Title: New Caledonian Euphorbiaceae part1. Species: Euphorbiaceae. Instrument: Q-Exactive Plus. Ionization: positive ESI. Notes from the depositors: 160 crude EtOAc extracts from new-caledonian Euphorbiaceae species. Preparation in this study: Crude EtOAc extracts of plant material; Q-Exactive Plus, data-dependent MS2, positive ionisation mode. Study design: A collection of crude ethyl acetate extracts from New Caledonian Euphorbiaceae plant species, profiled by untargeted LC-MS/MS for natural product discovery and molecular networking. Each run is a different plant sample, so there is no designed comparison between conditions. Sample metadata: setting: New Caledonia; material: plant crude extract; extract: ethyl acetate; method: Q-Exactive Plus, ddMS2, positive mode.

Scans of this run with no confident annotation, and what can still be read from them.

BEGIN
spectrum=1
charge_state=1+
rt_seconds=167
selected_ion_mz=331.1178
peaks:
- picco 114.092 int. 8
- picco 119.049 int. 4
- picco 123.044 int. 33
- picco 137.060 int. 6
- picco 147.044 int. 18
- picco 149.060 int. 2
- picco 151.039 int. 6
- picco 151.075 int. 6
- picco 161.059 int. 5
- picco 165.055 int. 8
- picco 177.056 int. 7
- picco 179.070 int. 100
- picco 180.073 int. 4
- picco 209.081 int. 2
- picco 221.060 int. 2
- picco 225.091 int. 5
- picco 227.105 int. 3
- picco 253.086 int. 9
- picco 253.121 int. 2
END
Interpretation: Fragments with one fitting formula: 123.044 C7H7O2+, 114.092 C6H12NO+. No confident formula. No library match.

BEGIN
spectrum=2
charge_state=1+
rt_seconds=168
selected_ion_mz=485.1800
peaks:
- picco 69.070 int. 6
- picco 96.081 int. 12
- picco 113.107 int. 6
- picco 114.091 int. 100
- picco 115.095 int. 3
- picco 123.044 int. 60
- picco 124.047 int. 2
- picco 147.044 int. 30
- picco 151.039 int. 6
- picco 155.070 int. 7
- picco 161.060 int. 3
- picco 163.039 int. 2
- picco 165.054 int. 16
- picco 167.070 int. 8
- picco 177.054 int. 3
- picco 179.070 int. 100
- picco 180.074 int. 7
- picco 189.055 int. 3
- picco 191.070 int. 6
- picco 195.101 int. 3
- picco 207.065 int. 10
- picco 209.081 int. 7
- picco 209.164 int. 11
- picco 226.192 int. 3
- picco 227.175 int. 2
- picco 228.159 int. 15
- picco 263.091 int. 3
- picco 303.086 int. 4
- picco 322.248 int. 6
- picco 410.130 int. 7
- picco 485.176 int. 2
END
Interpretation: Fragments with one fitting formula: 123.044 C7H7O2+, 114.091 C6H12NO+, 113.107 C6H13N2+, 96.081 C6H10N+, 69.070 C5H9+. No confident formula. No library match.

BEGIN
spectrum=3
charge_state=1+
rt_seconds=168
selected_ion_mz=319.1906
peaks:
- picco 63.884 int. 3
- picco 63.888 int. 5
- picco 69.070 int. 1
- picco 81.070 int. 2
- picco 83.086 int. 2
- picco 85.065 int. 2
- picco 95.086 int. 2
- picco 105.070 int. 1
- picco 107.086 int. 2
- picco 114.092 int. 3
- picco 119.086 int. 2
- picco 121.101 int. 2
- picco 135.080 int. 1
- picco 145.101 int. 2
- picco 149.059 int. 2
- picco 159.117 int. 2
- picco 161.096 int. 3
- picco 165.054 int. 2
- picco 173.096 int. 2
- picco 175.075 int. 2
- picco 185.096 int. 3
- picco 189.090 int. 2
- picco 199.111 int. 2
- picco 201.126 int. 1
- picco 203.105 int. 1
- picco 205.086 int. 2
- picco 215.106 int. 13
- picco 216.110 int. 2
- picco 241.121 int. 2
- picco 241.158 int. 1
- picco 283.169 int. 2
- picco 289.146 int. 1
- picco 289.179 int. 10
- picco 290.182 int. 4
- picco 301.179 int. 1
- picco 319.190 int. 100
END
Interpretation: Fragments with one fitting formula: 159.117 C12H15+, 121.101 C9H13+, 119.086 C9H11+, 114.092 C6H12NO+, 107.086 C8H11+, 105.070 C8H9+, 95.086 C7H11+, 85.065 C5H9O+, 83.086 C6H11+, 81.070 C6H9+, 69.070 C5H9+. No confident formula. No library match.

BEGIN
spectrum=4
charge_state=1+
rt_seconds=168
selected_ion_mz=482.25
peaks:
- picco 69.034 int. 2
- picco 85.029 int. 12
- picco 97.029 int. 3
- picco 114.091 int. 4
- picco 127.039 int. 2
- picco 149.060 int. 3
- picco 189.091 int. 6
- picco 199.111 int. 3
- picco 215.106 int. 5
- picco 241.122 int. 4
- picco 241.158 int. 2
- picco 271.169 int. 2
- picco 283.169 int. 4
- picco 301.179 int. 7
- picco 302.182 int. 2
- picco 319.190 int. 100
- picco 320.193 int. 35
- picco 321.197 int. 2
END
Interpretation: Fragments with one fitting formula: 85.029 C4H5O2+. No confident formula. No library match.

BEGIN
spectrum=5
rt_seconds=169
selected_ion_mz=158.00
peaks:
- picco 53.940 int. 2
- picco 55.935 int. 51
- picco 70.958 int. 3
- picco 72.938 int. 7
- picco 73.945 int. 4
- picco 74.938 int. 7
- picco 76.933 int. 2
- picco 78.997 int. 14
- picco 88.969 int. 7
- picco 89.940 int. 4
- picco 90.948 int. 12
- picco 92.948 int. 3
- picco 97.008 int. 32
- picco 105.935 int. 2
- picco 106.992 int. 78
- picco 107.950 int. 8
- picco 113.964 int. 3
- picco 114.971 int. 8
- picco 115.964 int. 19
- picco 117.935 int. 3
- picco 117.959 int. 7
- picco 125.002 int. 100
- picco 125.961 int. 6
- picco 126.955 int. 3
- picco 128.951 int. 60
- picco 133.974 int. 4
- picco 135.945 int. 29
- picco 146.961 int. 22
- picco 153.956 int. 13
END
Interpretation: Reads as inorganic or metal-containing ion.

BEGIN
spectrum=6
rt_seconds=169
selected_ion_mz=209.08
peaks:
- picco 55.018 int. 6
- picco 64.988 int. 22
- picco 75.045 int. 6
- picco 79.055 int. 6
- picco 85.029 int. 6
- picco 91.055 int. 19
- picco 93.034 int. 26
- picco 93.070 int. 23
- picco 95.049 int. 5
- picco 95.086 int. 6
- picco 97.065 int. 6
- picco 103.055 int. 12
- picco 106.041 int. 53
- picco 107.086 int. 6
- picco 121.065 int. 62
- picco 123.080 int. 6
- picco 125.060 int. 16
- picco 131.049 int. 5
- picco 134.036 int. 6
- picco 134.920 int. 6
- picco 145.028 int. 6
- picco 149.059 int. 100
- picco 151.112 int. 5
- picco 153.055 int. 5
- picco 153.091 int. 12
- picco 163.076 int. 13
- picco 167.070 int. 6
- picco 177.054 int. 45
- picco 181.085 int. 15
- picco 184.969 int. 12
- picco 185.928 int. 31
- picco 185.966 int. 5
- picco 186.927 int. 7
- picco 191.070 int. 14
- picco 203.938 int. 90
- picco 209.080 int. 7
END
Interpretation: Fragments with one fitting formula: 153.055 C8H9O3+, 125.060 C7H9O2+, 123.080 C8H11O+, 121.065 C8H9O+, 107.086 C8H11+, 103.055 C8H7+, 97.065 C6H9O+, 95.086 C7H11+, 93.070 C7H9+, 93.034 C6H5O+, 91.055 C7H7+, 85.029 C4H5O2+, 79.055 C6H7+, 75.045 C3H7O2+, 55.018 C3H3O+. Commonly read as 91.055 (benzyl or tropylium), though other structures fit. No confident formula. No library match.

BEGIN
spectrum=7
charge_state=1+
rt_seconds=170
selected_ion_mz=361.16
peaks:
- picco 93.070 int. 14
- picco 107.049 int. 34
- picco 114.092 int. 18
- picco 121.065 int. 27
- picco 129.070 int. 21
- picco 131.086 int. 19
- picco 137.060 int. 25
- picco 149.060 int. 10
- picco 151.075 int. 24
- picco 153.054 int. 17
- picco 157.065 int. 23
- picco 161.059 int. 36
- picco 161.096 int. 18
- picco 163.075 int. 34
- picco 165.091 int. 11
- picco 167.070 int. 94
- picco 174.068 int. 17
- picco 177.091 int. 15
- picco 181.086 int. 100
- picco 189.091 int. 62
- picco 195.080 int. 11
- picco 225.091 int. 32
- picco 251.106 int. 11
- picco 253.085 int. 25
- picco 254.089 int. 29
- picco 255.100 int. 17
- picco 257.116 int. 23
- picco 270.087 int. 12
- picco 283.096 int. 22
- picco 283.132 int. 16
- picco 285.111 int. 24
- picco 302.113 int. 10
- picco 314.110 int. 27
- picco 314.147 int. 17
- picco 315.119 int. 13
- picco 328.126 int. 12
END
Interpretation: Likely calcium adduct ion: CaC15H31NO4S+.

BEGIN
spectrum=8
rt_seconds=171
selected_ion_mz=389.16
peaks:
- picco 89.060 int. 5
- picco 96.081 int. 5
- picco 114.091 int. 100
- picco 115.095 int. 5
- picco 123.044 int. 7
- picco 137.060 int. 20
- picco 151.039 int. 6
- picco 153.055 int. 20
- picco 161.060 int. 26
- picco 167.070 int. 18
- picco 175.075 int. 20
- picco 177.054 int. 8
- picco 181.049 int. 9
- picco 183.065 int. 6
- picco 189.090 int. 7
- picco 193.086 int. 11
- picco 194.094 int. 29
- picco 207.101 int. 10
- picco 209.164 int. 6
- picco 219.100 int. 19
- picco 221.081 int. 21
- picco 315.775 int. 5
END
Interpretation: Fragments with one fitting formula: 153.055 C8H9O3+, 123.044 C7H7O2+, 114.091 C6H12NO+. No confident formula. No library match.

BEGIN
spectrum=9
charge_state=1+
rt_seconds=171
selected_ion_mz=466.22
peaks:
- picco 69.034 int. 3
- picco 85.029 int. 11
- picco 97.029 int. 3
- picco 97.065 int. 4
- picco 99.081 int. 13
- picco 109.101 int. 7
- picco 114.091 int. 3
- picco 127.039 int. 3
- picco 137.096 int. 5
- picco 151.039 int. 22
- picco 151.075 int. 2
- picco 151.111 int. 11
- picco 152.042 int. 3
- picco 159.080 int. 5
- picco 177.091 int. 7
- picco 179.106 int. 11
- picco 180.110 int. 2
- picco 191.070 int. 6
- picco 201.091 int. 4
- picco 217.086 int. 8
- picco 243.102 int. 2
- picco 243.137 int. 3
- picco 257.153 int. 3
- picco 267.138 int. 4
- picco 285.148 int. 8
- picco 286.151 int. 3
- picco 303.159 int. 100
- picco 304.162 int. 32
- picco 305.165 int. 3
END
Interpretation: Fragments with one fitting formula: 109.101 C8H13+, 99.081 C6H11O+, 85.029 C4H5O2+. No confident formula. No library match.

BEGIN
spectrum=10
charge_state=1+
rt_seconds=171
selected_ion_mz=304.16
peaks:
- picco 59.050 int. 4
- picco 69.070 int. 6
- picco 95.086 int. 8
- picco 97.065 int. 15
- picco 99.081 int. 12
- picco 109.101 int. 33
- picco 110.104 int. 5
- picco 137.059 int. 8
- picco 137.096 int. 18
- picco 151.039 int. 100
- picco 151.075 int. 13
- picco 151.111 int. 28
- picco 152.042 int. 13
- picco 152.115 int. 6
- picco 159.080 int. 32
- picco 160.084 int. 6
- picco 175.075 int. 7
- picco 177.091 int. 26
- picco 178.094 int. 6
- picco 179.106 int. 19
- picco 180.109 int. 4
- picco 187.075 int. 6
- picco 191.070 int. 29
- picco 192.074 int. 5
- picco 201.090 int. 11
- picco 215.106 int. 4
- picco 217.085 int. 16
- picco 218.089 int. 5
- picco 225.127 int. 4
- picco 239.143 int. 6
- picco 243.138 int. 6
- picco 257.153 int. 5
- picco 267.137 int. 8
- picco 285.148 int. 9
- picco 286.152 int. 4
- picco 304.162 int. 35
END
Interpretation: Fragments with one fitting formula: 99.081 C6H11O+, 97.065 C6H9O+, 95.086 C7H11+, 69.070 C5H9+. No confident formula. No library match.

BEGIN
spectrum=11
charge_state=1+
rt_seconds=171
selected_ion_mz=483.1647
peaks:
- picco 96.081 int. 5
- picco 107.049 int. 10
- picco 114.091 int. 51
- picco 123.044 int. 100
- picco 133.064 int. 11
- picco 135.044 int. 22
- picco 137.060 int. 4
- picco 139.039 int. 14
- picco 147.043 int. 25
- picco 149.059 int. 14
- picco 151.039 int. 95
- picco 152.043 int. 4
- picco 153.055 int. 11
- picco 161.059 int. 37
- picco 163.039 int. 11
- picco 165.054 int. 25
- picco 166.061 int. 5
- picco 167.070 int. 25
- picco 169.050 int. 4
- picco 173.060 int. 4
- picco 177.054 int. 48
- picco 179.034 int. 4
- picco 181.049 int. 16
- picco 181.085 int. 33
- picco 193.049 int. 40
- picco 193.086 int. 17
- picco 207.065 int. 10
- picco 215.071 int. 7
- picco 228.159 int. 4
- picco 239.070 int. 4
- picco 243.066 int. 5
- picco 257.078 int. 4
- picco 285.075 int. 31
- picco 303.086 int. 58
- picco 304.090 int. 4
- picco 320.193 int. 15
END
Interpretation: Fragments with one fitting formula: 153.055 C8H9O3+, 139.039 C7H7O3+, 123.044 C7H7O2+, 114.091 C6H12NO+, 107.049 C7H7O+, 96.081 C6H10N+. No confident formula. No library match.

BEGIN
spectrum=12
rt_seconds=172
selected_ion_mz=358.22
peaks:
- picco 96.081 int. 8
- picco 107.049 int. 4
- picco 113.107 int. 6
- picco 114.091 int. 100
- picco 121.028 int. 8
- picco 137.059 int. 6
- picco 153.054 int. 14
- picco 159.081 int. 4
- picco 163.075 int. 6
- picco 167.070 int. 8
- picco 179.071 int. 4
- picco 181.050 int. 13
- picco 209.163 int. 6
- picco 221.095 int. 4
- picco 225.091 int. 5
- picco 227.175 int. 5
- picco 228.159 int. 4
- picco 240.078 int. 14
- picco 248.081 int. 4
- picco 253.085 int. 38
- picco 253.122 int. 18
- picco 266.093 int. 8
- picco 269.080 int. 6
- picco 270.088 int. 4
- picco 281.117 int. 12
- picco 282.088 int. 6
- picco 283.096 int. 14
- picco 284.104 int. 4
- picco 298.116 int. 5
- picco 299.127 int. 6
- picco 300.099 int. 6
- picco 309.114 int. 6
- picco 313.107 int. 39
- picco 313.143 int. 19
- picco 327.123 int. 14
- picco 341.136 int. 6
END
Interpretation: Fragments with one fitting formula: 153.054 C8H9O3+, 114.091 C6H12NO+, 113.107 C6H13N2+, 96.081 C6H10N+. No confident formula. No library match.

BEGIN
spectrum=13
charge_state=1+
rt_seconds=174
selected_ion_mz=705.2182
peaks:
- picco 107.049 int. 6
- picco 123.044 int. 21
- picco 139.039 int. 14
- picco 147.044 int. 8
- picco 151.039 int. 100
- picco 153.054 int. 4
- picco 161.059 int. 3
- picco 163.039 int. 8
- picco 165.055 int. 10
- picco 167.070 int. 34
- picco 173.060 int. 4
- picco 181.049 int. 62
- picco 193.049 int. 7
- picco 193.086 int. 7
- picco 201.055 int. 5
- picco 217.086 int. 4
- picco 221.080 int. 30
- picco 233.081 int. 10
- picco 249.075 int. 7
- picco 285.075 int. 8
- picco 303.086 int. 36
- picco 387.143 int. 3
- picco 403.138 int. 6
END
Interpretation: Fragments with one fitting formula: 123.044 C7H7O2+, 107.049 C7H7O+. No confident formula. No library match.

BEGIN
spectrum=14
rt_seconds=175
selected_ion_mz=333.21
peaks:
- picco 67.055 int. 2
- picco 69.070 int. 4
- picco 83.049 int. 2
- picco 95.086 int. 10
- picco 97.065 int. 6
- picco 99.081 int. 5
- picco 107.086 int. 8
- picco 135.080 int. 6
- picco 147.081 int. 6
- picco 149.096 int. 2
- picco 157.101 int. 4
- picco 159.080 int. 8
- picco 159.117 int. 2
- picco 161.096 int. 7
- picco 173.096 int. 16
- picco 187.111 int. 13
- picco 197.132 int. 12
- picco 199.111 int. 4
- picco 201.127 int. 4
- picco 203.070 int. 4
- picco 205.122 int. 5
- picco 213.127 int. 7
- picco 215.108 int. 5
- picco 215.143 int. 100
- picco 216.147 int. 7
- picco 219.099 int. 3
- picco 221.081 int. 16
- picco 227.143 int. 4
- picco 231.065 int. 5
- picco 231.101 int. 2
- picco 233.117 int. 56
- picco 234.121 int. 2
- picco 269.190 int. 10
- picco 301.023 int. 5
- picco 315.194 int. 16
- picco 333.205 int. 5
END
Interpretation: Likely calcium adduct ion: CaC16H36NOCl+.

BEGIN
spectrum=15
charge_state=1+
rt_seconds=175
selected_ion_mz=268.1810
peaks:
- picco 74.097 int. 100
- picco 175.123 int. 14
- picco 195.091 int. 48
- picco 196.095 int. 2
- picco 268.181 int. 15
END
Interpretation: Fragments with one fitting formula: 74.097 C4H12N+. No confident formula. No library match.

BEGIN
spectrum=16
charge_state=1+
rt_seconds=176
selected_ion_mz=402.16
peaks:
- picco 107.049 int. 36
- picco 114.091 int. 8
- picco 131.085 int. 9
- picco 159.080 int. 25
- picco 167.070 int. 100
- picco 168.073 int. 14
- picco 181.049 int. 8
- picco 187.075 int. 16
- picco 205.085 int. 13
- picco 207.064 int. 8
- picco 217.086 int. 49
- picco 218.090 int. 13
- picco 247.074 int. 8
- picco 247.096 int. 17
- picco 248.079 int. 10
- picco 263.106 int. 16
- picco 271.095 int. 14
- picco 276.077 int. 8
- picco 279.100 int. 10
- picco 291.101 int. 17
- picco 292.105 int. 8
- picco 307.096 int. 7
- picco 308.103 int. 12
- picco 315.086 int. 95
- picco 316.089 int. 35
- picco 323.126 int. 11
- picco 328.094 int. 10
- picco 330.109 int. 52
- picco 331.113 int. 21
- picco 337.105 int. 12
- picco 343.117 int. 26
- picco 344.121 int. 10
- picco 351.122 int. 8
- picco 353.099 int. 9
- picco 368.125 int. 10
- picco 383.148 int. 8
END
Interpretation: Likely calcium adduct ion: CaC14H34O8S+.
